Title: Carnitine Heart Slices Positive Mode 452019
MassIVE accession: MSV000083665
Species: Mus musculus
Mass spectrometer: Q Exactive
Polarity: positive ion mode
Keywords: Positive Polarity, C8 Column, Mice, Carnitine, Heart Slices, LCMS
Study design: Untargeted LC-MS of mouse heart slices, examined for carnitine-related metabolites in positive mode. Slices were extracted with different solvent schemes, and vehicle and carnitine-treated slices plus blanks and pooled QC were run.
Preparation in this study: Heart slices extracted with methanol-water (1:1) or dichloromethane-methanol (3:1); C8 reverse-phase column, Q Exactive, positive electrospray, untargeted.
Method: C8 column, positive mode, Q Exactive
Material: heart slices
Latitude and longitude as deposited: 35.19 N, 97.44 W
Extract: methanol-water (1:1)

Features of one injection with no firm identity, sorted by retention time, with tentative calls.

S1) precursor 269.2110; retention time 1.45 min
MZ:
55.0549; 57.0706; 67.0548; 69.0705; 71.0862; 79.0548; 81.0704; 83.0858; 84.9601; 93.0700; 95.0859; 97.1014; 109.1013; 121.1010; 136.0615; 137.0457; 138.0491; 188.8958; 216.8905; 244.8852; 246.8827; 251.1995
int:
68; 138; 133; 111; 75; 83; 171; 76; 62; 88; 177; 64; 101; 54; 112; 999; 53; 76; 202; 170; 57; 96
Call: Ion formula C16H29O3+; adduct and structure open. Some main peaks are unassigned, so the spectrum may be mixed.

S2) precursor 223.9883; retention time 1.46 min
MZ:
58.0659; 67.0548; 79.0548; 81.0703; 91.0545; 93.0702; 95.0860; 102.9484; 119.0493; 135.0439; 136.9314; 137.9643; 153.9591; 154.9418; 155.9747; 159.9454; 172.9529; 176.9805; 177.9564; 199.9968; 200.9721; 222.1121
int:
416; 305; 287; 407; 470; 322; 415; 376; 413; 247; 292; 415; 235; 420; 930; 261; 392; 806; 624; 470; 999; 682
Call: Likely inorganic or metal-containing ion. This scan alone may not settle the call.

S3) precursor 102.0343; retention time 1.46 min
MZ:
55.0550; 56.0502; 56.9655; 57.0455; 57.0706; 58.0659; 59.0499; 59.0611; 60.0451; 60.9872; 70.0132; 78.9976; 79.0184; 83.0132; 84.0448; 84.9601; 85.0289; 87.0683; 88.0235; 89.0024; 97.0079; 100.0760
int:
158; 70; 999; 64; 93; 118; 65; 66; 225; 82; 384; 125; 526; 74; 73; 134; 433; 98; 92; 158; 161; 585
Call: Unassigned.

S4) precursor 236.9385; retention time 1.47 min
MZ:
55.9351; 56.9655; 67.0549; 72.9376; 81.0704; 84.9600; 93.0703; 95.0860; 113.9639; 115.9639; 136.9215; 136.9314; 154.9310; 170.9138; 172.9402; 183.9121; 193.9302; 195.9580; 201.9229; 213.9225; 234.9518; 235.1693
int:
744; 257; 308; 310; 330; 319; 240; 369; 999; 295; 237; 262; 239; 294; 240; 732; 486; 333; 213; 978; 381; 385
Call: Likely inorganic or metal-containing ion.

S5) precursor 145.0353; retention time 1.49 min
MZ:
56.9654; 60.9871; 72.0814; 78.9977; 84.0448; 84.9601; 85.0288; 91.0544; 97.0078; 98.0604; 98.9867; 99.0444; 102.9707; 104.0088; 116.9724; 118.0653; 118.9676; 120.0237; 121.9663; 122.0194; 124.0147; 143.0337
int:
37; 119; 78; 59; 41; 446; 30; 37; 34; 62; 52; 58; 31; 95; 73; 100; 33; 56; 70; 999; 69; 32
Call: Unknown.

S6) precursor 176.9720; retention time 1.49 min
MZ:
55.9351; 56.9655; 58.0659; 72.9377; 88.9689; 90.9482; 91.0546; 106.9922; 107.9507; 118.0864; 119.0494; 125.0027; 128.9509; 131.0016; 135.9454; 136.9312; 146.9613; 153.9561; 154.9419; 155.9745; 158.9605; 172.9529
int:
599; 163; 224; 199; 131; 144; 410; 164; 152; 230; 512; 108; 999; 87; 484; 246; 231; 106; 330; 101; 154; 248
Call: Likely inorganic or metal-containing ion.

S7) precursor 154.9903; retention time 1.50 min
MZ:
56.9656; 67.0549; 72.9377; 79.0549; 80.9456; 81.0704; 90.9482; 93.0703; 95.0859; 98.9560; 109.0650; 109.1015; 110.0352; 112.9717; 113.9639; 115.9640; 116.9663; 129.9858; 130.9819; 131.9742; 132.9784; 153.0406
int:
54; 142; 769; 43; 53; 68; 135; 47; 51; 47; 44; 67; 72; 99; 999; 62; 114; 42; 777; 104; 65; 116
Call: Reads as iron adduct ion (FeC4H7N2O+). This scan alone may not settle the call.

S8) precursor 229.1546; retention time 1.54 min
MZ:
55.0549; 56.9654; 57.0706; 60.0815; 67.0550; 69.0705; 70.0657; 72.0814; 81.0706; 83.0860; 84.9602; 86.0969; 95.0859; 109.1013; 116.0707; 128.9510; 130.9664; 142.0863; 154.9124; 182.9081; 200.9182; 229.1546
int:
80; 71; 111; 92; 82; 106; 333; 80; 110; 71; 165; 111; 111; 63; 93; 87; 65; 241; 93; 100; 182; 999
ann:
C4H7+ (C7H14N2O3 lost); -; C4H9+ (C7H12N2O3 lost); C3H10N+ (C8H11NO3 lost); C5H7+ (C6H14N2O3 lost); C5H9+ (C6H12N2O3 lost); C4H8N+ (C7H13NO3 lost); C4H10N+ (C7H11NO3 lost); C6H9+ (C5H12N2O3 lost); C6H11+ (C5H10N2O3 lost); -; C5H12N+ (C6H9NO3 lost); C7H11+ (C4H10N2O3 lost); C8H13+ (C3H8N2O3 lost); C5H10NO2+ (C6H11NO lost); -; -; C7H12NO2+ (C4H9NO lost); -; -; -; precursor
Call: Likely formula C11H20N2O3 ([M+H]+, ion C11H21N2O3+). This scan alone may not settle the call.

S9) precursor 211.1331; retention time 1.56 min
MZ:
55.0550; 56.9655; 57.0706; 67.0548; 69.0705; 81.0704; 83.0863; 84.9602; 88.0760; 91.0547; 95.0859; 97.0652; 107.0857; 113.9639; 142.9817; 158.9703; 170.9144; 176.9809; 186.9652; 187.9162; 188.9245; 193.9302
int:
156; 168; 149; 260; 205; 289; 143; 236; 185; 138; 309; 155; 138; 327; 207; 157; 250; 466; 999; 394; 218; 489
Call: By mass alone: 107.0857 C8H11+, 97.0652 C6H9O+, 95.0859 C7H11+, 91.0547 C7H7+, 88.0760 C4H10NO+, 83.0863 C6H11+, 81.0704 C6H9+, 69.0705 C5H9+, 67.0548 C5H7+, 57.0706 C4H9+, 55.0550 C4H7+.

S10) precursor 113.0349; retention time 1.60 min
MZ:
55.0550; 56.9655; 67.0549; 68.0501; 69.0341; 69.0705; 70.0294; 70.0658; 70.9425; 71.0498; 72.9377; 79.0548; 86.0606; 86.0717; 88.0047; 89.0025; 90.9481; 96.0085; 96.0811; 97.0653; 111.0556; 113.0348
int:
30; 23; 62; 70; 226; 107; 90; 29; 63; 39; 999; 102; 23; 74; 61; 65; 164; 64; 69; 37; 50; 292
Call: Ion formula C4H5N2O2+; adduct and structure open. This scan alone may not settle the call. Some main peaks are unassigned, so the spectrum may be mixed.

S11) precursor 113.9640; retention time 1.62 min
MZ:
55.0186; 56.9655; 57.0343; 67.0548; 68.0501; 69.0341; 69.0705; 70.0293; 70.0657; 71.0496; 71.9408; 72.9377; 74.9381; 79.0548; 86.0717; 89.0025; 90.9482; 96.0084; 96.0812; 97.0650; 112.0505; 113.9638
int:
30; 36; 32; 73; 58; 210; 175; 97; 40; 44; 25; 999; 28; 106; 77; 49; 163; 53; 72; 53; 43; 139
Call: Reads as iron adduct ion (FeC2H4NO+). This scan alone may not settle the call.

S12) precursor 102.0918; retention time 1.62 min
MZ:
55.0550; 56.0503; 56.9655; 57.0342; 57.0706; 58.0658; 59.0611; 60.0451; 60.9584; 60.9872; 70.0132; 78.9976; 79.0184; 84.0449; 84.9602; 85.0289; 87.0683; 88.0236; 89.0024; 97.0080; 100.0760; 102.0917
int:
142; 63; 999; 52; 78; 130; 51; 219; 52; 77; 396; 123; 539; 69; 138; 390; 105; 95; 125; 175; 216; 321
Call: Best ion formula, uncertain: C5H12NO+. Some main peaks are unassigned, so the spectrum may be mixed.

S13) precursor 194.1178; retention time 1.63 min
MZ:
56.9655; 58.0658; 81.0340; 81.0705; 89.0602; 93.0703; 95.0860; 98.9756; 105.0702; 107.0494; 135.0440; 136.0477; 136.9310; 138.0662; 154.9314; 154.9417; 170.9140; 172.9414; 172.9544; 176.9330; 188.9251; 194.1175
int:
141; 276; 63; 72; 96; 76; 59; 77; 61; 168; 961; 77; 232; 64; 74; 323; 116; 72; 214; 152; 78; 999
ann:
-; C3H8N+ (C8H8O2 lost); C5H5O+ (C6H11NO lost); C6H9+ (C5H7NO2 lost); -; C7H9+ (C4H7NO2 lost); C7H11+ (C4H5NO2 lost); -; C8H9+ (C3H7NO2 lost); C7H7O+ (C4H9NO lost); C8H7O2+ (C3H9N lost); -; -; -; -; -; -; -; -; -; -; precursor
Call: Likely formula C11H15NO2 ([M+H]+, ion C11H16NO2+).

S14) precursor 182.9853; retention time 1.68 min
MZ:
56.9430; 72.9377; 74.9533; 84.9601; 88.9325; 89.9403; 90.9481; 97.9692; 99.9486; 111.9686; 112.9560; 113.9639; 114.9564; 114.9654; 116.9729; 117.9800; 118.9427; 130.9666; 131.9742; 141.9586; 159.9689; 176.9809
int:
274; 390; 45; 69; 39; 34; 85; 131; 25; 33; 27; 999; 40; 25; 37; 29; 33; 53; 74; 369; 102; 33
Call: Likely inorganic or metal-containing ion.

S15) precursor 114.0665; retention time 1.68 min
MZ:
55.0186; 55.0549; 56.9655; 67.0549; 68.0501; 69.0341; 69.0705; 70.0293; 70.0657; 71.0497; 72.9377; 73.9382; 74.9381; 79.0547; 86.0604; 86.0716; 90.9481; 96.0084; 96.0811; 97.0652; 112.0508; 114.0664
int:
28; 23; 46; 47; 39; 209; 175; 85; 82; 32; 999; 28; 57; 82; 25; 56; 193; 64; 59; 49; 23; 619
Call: Best ion formula, uncertain: C4H8N3O+.

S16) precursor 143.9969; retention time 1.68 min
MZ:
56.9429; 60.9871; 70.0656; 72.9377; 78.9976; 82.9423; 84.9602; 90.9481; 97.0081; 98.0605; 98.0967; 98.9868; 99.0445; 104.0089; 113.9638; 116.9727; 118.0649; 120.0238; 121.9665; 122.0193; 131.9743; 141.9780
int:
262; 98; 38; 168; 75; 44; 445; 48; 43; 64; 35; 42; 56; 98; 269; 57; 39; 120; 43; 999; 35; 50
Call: Likely inorganic or metal-containing ion. This scan alone may not settle the call.

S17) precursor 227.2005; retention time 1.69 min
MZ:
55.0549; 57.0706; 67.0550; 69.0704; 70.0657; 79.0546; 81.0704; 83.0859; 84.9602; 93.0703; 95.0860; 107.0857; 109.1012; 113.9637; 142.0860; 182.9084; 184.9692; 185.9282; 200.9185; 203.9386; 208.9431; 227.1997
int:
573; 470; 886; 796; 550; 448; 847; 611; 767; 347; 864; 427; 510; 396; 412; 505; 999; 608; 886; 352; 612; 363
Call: By mass alone: 109.1012 C8H13+, 95.0860 C7H11+, 83.0859 C6H11+, 81.0704 C6H9+, 69.0704 C5H9+, 67.0550 C5H7+, 57.0706 C4H9+, 55.0549 C4H7+.

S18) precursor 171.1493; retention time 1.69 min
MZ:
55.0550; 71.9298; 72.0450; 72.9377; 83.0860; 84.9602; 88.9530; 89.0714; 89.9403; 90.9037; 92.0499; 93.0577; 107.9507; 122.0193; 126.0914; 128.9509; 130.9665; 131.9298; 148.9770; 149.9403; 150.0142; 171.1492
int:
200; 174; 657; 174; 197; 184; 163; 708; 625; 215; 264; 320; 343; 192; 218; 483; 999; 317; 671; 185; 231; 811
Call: Best ion formula, uncertain: C9H19N2O+. This scan alone may not settle the call. Some main peaks are unassigned, so the spectrum may be mixed.

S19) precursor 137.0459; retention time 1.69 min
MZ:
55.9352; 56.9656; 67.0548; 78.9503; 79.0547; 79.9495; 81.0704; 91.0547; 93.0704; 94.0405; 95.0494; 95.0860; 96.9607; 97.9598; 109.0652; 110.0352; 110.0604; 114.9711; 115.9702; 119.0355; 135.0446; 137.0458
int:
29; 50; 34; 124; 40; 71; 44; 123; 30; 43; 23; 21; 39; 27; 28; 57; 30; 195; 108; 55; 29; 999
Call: Best ion formula, uncertain: C5H5N4O+.

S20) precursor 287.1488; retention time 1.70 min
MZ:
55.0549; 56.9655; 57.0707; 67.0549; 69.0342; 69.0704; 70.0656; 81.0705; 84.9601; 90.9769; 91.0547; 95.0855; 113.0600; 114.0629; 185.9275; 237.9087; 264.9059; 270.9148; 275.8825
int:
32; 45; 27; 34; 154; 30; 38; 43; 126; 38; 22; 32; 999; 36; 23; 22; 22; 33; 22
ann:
-; -; -; -; C4H5O+ (*C(=O)C(=C)C); -; -; C6H9+; -; -; -; -; C6H9O2+ (*CCOC(=O)C(=C)C); -; -; -; -; -; -
Call: [M+H]+ of C14H22O6, probably C=C(C)C(=O)OCCOCCOCCOC(=O)C(=C)C.
Chance of each structure for C14H22O6 [M+H]+: C=C(C)C(=O)OCCOCCOCCOC(=O)C(=C)C (71%); something else (29%)

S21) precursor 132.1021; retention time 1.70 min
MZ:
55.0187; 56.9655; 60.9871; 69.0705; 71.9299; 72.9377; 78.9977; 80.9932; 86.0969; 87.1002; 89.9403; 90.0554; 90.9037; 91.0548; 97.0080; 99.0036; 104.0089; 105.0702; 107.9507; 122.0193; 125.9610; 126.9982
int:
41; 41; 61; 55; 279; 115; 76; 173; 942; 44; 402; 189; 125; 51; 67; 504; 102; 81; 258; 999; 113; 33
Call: Likely formula C6H13NO2 ([M+H]+, ion C6H14NO2+). Some main peaks are unassigned, so the spectrum may be mixed.

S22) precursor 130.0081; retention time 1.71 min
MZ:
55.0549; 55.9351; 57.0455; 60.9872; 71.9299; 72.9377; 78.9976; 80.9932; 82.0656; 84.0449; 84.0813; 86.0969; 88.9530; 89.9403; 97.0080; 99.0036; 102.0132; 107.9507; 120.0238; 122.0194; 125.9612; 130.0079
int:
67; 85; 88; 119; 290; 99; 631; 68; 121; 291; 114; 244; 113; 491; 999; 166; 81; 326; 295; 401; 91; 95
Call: Unassigned.
